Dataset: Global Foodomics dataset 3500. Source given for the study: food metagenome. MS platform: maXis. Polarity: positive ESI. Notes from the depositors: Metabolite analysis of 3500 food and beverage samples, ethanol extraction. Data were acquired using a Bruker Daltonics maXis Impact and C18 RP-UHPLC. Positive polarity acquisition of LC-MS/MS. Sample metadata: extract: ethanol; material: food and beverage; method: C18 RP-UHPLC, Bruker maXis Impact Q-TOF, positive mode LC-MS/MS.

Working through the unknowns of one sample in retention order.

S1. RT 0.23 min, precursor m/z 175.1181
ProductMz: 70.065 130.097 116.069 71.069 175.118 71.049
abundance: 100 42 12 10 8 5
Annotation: [M+H]+ of C6H14N4O2, probably Arginine, NC(N)=NCCCC(N)C(=O)O.
Peak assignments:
- 175.118 = C6H15N4O2+ (precursor)
- 130.097 = C5H12N3O+
- 116.069 = C5H10NO2+ (*CCCC(N)C(=O)O)
- 71.049 = C4H7O+
- 70.065 = C4H8N+
Ranked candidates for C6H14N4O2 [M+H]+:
- Arginine, NC(N)=NCCCC(N)C(=O)O: 0.85
- other: 0.15

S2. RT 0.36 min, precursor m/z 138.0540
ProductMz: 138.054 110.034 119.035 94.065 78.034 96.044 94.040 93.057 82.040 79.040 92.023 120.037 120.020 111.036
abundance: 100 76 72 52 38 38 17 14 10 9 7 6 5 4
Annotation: The ion is C7H8NO2+.
Peak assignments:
- 138.054 = C7H8NO2+ (precursor)
- 96.044 = C5H6NO+
- 94.065 = C6H8N+
- 94.040 = C6H6O+•
- 93.057 = C6H7N+•
- 78.034 = C5H4N+

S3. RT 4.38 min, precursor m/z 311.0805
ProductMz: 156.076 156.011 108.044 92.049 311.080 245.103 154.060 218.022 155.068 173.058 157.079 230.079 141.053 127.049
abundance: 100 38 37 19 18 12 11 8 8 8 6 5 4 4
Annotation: [M+H]+ of C12H14N4O4S, probably Sulfadimethoxine, COc1cc(NS(=O)(=O)c2ccc(N)cc2)nc(OC)n1.
Peak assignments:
- 311.080 = C12H15N4O4S+ (precursor)
- 245.103 = C12H13N4O2+
- 218.022 = C6H8N3O4S+ (*S(=O)(=O)Nc1cc(OC)nc(OC)n1)
- 156.076 = C6H10N3O2+ (*Nc1cc(OC)nc(OC)n1)
- 156.011 = C6H6NO2S+ (*S(=O)(=O)c1ccc(N)cc1)
- 154.060 = C6H8N3O2+ (*Nc1cc(OC)nc(OC)n1)
- 108.044 = C6H6NO+
- 92.049 = C6H6N+ (*c1ccc(N)cc1)
Ranked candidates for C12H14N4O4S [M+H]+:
- Sulfadimethoxine, COc1cc(NS(=O)(=O)c2ccc(N)cc2)nc(OC)n1: 0.79
- sulphamoprine, COc1cc(OC)nc(NS(=O)(=O)c2ccc(N)cc2)n1: 0.09
- Sulfadoxine, COc1ncnc(NS(=O)(=O)c2ccc(N)cc2)c1OC: 0.05
- other: 0.07

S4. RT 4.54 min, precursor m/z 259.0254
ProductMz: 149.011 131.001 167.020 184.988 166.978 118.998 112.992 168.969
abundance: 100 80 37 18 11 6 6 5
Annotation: Likely metal adduct ion.

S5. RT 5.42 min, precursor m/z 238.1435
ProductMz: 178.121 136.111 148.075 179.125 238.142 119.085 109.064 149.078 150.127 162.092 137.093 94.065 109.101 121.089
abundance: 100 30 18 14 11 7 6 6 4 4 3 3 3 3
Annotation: C13H20NO3+; most likely C13H19NO3 as [M+H]+. No structure assigned.
Peak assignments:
- 238.142 = C13H20NO3+ (precursor)
- 178.121 = C11H16NO+
- 150.127 = C10H16N+
- 148.075 = C9H10NO+
- 136.111 = C9H14N+
- 119.085 = C9H11+
- 109.064 = C7H9O+

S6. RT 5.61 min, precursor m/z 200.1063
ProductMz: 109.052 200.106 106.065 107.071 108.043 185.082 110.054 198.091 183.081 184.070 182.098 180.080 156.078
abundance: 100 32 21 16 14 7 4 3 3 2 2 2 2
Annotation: C13H14NO+; most likely C13H13NO as [M+H]+. No structure assigned. A better scan would help confirm this.
Peak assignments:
- 200.106 = C13H14NO+ (precursor)
- 109.052 = C6H7NO+•
- 106.065 = C7H8N+

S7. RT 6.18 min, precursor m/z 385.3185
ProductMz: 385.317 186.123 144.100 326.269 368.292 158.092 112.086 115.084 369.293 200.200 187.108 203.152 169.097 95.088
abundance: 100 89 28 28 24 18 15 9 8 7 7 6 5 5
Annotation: Likely Ethyl lauroyl arginate, CCCCCCCCCCCC(=O)NC(CCCN=C(N)N)C(=O)OCC or a close isomer (C20H40N4O3, [M+H]+). Likely class: Carboxylic acids and derivatives.
Peak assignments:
- 385.317 = C20H41N4O3+ (precursor)
- 326.269 = C19H36NO3+
- 200.200 = C12H26NO+
- 186.123 = C8H16N3O2+
- 169.097 = C8H13N2O2+
- 158.092 = C6H12N3O2+
- 144.100 = C7H14NO2+
- 112.086 = C5H10N3+
Ranked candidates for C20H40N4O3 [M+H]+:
- Ethyl lauroyl arginate, CCCCCCCCCCCC(=O)NC(CCCN=C(N)N)C(=O)OCC: 0.79
- other: 0.21

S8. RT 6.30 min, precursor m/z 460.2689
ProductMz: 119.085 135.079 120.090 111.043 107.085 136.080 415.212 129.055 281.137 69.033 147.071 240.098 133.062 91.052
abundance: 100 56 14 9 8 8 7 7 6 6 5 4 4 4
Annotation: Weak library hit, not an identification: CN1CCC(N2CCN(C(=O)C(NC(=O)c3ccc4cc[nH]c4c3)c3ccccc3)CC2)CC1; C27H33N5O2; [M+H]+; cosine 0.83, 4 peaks. No formula scored well. Low-mass fragments fit 129.055 C6H9O3+, 119.085 C9H11+, 107.085 C8H11+.

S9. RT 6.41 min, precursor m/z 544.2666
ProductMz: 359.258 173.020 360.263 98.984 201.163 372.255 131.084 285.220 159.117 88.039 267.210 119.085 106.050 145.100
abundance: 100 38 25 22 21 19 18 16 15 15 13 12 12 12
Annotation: A weak lead: LPS 20:5, C26H42NO9P, [M+H]+.
Peak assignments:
- 359.258 = C23H35O3+
- 285.220 = C20H29O+
- 267.210 = C20H27+
- 201.163 = C15H21+
- 173.020 = C3H10O6P+
- 159.117 = C12H15+
- 145.100 = C11H13+
- 131.084 = C10H11+
- 119.085 = C9H11+
- 106.050 = C3H8NO3+
- 98.984 = H4O4P+
- 88.039 = C3H6NO2+

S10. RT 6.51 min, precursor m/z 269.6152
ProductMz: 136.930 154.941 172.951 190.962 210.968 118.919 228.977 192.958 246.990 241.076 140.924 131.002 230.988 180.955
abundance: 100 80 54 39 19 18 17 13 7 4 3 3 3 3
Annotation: Likely inorganic or metal-containing ion.

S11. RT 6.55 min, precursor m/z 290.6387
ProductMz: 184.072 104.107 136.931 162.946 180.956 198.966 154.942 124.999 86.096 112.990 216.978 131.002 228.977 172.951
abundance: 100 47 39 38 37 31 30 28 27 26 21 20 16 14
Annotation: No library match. No formula scored well. Low-mass fragments fit 86.096 C5H12N+.

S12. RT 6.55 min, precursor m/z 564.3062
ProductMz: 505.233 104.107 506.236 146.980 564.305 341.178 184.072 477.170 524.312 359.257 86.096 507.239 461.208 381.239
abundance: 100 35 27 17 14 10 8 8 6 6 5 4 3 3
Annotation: Likely the lipid LPC 20:5 (C28H48NO7P, [M+Na]+).
Peak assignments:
- 505.233 = C25H39NaO7P+
- 359.257 = C23H35O3+
- 146.980 = C2H5NaO4P+
- 104.107 = C5H14NO+
- 86.096 = C5H12N+

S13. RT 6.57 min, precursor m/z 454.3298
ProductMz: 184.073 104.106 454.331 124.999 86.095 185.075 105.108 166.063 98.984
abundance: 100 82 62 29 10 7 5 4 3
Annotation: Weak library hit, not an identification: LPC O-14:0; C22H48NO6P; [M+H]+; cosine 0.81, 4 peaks. Candidate ion formulas, none certain: C22H49NO6P+, score 0.84. Top candidate: [M+H]+ of C22H48NO6P. Assuming C22H49NO6P+: assigned ions: 184.073 C5H15NO4P+, 124.999 C2H6O4P+, 104.106 C5H14NO+, 86.095 C5H12N+.

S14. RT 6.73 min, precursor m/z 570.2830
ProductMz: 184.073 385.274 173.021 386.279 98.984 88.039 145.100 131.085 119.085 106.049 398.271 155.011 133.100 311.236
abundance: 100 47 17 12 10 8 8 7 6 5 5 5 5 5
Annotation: Likely the lipid LPS 22:6 (C28H44NO9P, [M+H]+).
Peak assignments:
- 385.274 = C25H37O3+
- 311.236 = C22H31O+
- 184.073 = C5H15NO4P+
- 173.021 = C3H10O6P+
- 155.011 = C3H8O5P+
- 145.100 = C11H13+
- 133.100 = C10H13+
- 131.085 = C10H11+
- 119.085 = C9H11+
- 106.049 = C3H8NO3+
- 98.984 = H4O4P+
- 88.039 = C3H6NO2+

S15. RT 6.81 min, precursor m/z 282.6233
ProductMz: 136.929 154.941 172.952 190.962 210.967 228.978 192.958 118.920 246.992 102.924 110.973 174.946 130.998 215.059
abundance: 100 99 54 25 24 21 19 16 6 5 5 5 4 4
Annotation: Likely inorganic or metal-containing ion.

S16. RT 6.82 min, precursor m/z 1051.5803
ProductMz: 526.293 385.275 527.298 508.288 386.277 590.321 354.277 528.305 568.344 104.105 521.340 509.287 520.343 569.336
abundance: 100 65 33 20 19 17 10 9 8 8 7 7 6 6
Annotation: Best ion formula, uncertain: C54H89N2O14P2+. Some main peaks are unassigned, so the spectrum may be mixed.

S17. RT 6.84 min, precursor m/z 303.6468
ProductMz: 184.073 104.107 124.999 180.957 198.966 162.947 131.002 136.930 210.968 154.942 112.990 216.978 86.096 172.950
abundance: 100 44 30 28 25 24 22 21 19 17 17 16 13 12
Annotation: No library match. No formula scored well. Low-mass fragments fit 86.096 C5H12N+.

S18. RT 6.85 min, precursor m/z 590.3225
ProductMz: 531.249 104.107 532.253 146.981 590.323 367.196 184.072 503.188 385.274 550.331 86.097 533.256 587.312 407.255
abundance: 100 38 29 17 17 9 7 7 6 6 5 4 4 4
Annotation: A weak lead: LPC 22:6, C30H50NO7P, [M+Na]+.
Peak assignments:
- 531.249 = C27H41NaO7P+
- 385.274 = C25H37O3+
- 146.981 = C2H5NaO4P+
- 104.107 = C5H14NO+
- 86.097 = C5H12N+

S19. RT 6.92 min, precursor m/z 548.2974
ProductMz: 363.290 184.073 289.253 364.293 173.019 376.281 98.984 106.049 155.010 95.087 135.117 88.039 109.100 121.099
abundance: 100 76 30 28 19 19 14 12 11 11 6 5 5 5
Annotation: A weak lead: LPS 20:3, C26H46NO9P, [M+H]+.
Peak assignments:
- 363.290 = C23H39O3+
- 184.073 = C5H15NO4P+
- 155.010 = C3H8O5P+
- 135.117 = C10H15+
- 109.100 = C8H13+
- 106.049 = C3H8NO3+
- 98.984 = H4O4P+
- 88.039 = C3H6NO2+

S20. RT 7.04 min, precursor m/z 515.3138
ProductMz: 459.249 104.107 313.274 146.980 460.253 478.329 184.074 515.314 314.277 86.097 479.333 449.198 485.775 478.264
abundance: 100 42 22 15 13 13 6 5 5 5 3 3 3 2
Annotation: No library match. No formula scored well. Mass differences fit C4H8 to 459.249. Low-mass fragments fit 104.107 C5H14NO+.

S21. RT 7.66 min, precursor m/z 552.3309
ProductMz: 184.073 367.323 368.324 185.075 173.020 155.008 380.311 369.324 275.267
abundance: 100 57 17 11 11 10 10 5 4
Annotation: A weak lead: LPS 20:1, C26H50NO9P, [M+H]+.
Peak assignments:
- 184.073 = C5H15NO4P+
- 173.020 = C3H10O6P+

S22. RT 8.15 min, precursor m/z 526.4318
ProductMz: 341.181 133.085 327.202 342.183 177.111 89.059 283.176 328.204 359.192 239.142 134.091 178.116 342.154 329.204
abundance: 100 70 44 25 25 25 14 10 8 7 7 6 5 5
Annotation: C27H60NO8+; most likely C27H56O8 as [M+NH4]+. No structure assigned. A better scan would help confirm this.
Peak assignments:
- 327.202 = C14H31O8+
Ranked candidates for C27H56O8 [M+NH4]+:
- CCCCCCCCCCCCCOCCOCCOCCOCCOCCOCCOCCO: 0.15
- CCCCCCCCCCCC(C)OCCOCCOCCOCCOCCOCCOCCO (in silico): 0.08
- other: 0.77

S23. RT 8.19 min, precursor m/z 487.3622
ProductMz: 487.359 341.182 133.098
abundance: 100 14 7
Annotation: Best ion formula, uncertain: C25H52NaO7+. Another ion of the same compound would help confirm this.

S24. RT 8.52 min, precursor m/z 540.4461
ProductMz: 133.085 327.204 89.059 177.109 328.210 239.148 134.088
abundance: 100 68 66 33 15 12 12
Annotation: [M+NH4]+ of C28H58O8; a weak lead is CCCCCCCCCCCCCCOCCOCCOCCOCCOCCOCCOCCO or something close to it.
Peak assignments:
- 239.148 = C10H23O6+
Ranked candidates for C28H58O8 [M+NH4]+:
- CCCCCCCCCCCCCCOCCOCCOCCOCCOCCOCCOCCO: 0.59
- other: 0.41

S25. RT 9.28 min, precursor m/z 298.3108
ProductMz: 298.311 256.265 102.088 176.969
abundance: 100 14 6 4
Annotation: The ion is C19H40NO+.

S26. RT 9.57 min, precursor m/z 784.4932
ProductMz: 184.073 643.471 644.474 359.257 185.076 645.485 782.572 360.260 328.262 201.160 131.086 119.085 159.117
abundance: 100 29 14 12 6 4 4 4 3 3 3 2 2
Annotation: Best ion formula, uncertain: C45H71NO8P+.
Peak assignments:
- 645.485 = C43H65O4+
- 643.471 = C43H63O4+
- 359.257 = C23H35O3+
- 184.073 = C5H15NO4P+

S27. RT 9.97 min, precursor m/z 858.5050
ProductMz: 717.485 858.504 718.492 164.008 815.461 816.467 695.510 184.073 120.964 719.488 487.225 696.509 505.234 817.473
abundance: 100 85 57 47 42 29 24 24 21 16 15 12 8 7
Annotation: Best ion formula, uncertain: C49H74NNaO8P+.
Peak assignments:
- 858.504 = C49H74NNaO8P+ (precursor)
- 816.467 = C47H70NaO8P+•
- 815.461 = C47H69NaO8P+
- 695.510 = C44H72O4P+
- 164.008 = C2H8NNaO4P+

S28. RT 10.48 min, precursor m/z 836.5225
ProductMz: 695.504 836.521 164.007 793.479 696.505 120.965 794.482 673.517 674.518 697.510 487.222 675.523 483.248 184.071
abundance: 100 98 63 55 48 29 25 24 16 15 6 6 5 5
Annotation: Best ion formula, uncertain: C47H76NNaO8P+.
Peak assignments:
- 836.521 = C47H76NNaO8P+ (precursor)
- 793.479 = C45H71NaO8P+
- 164.007 = C2H8NNaO4P+

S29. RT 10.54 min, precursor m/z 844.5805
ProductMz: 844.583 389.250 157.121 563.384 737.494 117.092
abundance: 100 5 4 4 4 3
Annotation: Best ion formula, uncertain: C47H84NNaO8P+. Another ion of the same compound would help confirm this.
